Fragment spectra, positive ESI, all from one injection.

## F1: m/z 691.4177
strong (>30%): 301.141 [C16H22NaO4+] 413.266 [C24H38NaO4+] 691.420 [C40H60NaO8+ (precursor)]
Ion formula probably C40H60NaO8+. (p = 0.55). RT 378 s.

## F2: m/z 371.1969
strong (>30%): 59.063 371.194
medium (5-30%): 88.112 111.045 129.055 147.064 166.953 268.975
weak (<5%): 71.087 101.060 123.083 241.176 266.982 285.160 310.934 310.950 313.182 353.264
By mass alone: 129.055 C6H9O3+, 111.045 C6H7O2+, 88.112 C5H14N+. No formula scored well. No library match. RT 150 s.

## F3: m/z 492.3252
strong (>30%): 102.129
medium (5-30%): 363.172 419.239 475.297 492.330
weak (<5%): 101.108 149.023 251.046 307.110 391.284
Losses from the precursor: NH3 to 475.297. Candidate ion formulas, none certain: C27H46N3O3S+ (score 0.62, explains 89%); C30H42N3O3+ (score 0.15, explains 80%). Under C27H46N3O3S+: fragment formulas: 475.297 C27H43N2O3S+, 419.239 C23H35N2O3S+, 363.172 C19H27N2O3S+, 102.129 C6H16N+. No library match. RT 266 s.

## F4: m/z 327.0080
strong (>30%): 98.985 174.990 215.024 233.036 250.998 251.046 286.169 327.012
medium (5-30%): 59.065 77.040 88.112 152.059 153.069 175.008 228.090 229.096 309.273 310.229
Ion C9H19Cl3O4P+, likely [M+H]+ of C9H18Cl3O4P; structure open. RT 72 s.

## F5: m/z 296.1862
strong (>30%): 149.023 [C8H5O3+]
medium (5-30%): 205.086 279.159 [C16H23O4+ (loss of NH3)]
weak (<5%): 121.028
Likely Dibutyl phthalate, CCCCOC(=O)c1ccccc1C(=O)OCCCC or a close isomer (C16H22O4, [M+NH4]+). Class: Benzene and substituted derivatives. (p = 0.90). RT 324 s.
Ranked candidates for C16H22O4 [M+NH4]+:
Dibutyl phthalate, CCCCOC(=O)c1ccccc1C(=O)OCCCC: 0.45
Diisobutyl phthalate, CC(C)COC(=O)c1ccccc1C(=O)OCC(C)C: 0.03
not listed: 0.52

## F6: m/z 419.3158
strong (>30%): 149.023 [C8H5O3+] 419.314 [C26H43O4+ (precursor)]
medium (5-30%): 71.086 [C5H11+] 85.098 127.148 [C9H19+] 275.165 [C17H23O3+] 293.174 [C17H25O4+]
weak (<5%): 57.075 59.065 141.100 167.033 [C8H7O4+] 193.081 301.142 314.985 358.929 402.353
Likely Diisononyl phthalate, CC(C)CCCCCCOC(=O)c1ccccc1C(=O)OCCCCCCC(C)C or a close isomer (C26H42O4, [M+H]+). Class: Benzene and substituted derivatives. (p = 0.76). RT 380 s.
Ranked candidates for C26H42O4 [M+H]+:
Diisononyl phthalate, CC(C)CCCCCCOC(=O)c1ccccc1C(=O)OCCCCCCC(C)C: 0.76
Bis(3,5,5-trimethylhexyl) phthalate, CC(CCOC(=O)c1ccccc1C(=O)OCCC(C)CC(C)(C)C)CC(C)(C)C: 0.08
not listed: 0.16

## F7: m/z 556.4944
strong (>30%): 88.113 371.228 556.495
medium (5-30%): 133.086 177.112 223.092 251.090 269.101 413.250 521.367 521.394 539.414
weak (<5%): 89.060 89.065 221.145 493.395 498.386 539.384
By mass alone: 89.060 C4H9O2+, 88.113 C5H14N+. No formula scored well. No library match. RT 347 s.

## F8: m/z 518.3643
strong (>30%): 159.065 [C7H11O4+] 381.300 [C23H41O4+] 441.321 [C25H45O6+ (loss of C2H7NO2)] 518.368 [C27H52NO8+ (precursor)]
medium (5-30%): 265.249 483.370 501.339 [C27H49O8+ (loss of NH3)]
weak (<5%): 313.271 483.403
Tentatively 2,3-diacetyloxypropyl 12-acetyloxyoctadecanoate, CCCCCCC(CCCCCCCCCCC(=O)OCC(COC(C)=O)OC(C)=O)OC(C)=O or a related isomer (C27H48O8, [M+NH4]+). (p = 0.52). RT 233 s.
Ranked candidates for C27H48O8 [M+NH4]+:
2,3-diacetyloxypropyl 12-acetyloxyoctadecanoate, CCCCCCC(CCCCCCCCCCC(=O)OCC(COC(C)=O)OC(C)=O)OC(C)=O: 0.39
1,3-diacetyloxypropan-2-yl 12-acetyloxyoctadecanoate, CCCCCCC(CCCCCCCCCCC(=O)OC(COC(C)=O)COC(C)=O)OC(C)=O: 0.07
2,3-diacetyloxypropyl 10-acetyloxyoctadecanoate, CCCCCCCCC(CCCCCCCCC(=O)OCC(COC(C)=O)OC(C)=O)OC(C)=O: 0.04
not listed: 0.50

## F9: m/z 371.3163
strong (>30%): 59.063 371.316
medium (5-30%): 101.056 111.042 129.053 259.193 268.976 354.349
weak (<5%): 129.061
Ion formula probably C22H43O4+. The call may need more than this one scan. RT 387 s.

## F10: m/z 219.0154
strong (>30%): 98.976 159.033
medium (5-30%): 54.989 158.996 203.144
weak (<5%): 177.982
Probably not a sample metabolite as such: calcium adduct ion, CaC4H9N3O5+. (p = 0.62). RT 148 s.

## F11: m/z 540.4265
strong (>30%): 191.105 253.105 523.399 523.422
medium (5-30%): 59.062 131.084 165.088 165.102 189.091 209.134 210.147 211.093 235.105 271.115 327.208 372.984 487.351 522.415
Losses from the precursor: NH3 to 523.399, H2O to 522.415. No formula scored well. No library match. RT 387 s.

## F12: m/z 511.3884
strong (>30%): 184.073 [C5H15NO4P+] 493.348
medium (5-30%): 104.108 [C5H14NO+] 105.111 125.000 [C2H6O4P+] 185.076 328.292
weak (<5%): 86.098 258.110 434.274 509.733
Ion C25H56N2O6P+, likely [M+NH4]+ of C25H52NO6P; structure open. Class: Glycerophospholipids. (p = 0.75). RT 115 s.

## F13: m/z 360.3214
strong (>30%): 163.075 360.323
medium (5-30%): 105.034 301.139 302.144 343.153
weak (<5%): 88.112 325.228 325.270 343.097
Candidate ion formulas, none certain: C19H42N3O3+ (score 0.15, explains 37%). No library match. RT 440 s.

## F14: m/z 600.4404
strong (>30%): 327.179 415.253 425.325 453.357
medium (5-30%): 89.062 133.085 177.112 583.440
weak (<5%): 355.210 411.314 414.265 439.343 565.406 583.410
Candidate ion formulas, none certain: C32H62N3O5S+ (score 0.14, explains 92%). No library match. RT 215 s.

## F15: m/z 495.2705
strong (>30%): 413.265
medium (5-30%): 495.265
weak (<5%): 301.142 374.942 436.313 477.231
Candidate ion formulas, none certain: C23H44O9P+ (score 0.37, explains 66%). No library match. RT 254 s.

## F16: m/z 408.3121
strong (>30%): 149.023 [C8H5O3+] 391.284 [C24H39O4+ (loss of NH3)]
medium (5-30%): 167.034 [C8H7O4+] 279.159 [C16H23O4+]
weak (<5%): 71.087 113.133 261.149 408.310 [C24H42NO4+ (precursor)]
Ion C24H42NO4+, likely [M+NH4]+ of C24H38O4; structure open. Class: Benzene and substituted derivatives. (p = 0.87). RT 209 s.
Ranked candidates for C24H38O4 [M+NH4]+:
Bis(2-ethylhexyl) terephthalate, CCCCC(CC)COC(=O)c1ccc(C(=O)OCC(CC)CCCC)cc1: 0.30
bis(2-ethylhexyl) benzene-1,3-dicarboxylate, CCCCC(CC)COC(=O)c1cccc(C(=O)OCC(CC)CCCC)c1: 0.09
dioctyl benzene-1,4-dicarboxylate, CCCCCCCCOC(=O)c1ccc(C(=O)OCCCCCCCC)cc1: 0.06
bis(6-methylheptyl) benzene-1,3-dicarboxylate, CC(C)CCCCCOC(=O)c1cccc(C(=O)OCCCCCC(C)C)c1: 0.04
dioctyl benzene-1,3-dicarboxylate, CCCCCCCCOC(=O)c1cccc(C(=O)OCCCCCCCC)c1: 0.04
not listed: 0.47

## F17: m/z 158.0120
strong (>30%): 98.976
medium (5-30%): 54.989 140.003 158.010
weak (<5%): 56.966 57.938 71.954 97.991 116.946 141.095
Reads as inorganic or metal-containing ion. (p = 0.80). RT 69 s.

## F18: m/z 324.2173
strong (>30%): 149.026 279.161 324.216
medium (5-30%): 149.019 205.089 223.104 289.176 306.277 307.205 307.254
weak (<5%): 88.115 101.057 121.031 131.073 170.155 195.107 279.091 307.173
Ion formula probably C18H30NO4+. The call may need more than this one scan. RT 379 s.

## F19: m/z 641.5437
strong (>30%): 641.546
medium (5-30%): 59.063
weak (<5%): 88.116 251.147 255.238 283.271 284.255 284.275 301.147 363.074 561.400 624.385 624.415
Ion formula probably C37H73N2O6+. This ion alone may not settle the call. RT 364 s.

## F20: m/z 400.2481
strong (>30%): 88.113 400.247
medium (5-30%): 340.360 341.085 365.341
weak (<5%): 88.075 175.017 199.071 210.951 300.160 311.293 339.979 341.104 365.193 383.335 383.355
By mass alone: 88.113 C5H14N+. Candidate ion formulas, none certain: C24H34NO4+ (score 0.22, explains 35%). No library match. RT 400 s.

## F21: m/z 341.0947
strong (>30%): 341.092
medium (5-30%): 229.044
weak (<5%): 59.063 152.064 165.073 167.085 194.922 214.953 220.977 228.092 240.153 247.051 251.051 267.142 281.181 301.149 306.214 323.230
Ion C19H18O4P+, likely [M+H]+ of C19H17O4P; structure open. RT 92 s.

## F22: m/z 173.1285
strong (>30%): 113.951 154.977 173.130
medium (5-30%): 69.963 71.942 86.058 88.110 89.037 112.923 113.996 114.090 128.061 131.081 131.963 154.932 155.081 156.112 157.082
Ion formula probably C8H17N2O2+. The call may need more than this one scan. RT 74 s.

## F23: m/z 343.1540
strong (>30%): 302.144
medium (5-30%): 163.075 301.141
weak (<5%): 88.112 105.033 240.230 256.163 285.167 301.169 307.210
Ion formula probably C20H23O5+. Much of the strong signal is not assigned to this ion. RT 380 s.

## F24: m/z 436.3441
strong (>30%): 149.023 [C8H5O3+] 354.371 391.283 [C24H39O4+ (loss of C2H7N)] 436.340 [C26H46NO4+ (precursor)]
medium (5-30%): 261.042 279.160 [C16H23O4+] 377.124 395.097 419.318 [C26H43O4+ (loss of NH3)]
weak (<5%): 71.086 [C5H11+] 88.114 167.033 [C8H7O4+] 217.051 271.969 275.160 275.167 401.219 419.379
Ion C26H46NO4+, likely [M+NH4]+ of C26H42O4; structure open. Class: Benzene and substituted derivatives. (p = 0.84). RT 391 s.

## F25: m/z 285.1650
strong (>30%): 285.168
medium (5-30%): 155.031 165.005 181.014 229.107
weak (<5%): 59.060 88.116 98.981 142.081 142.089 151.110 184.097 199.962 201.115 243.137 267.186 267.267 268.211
By mass alone: 59.060 C2H7N2+. No formula scored well. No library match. RT 142 s.

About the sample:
Run details: material: lipid standards; method: QTOF positive mode; run type: standard
Data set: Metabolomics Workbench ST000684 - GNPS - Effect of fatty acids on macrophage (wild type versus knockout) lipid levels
